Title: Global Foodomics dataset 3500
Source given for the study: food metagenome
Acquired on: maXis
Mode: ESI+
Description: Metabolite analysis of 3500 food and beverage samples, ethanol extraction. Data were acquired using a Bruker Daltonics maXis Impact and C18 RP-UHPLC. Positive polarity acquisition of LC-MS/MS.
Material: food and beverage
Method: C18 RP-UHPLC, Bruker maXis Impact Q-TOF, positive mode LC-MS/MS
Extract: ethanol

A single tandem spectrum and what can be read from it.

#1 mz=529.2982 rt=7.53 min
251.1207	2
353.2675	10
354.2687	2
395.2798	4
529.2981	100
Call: Ion formula probably C25H46NaO10+. Likely class: Organooxygen compounds.
Peak assignments: 529.2981 C25H46NaO10+ precursor; 395.2798 C23H39O5+; 353.2675 C19H38NaO4+
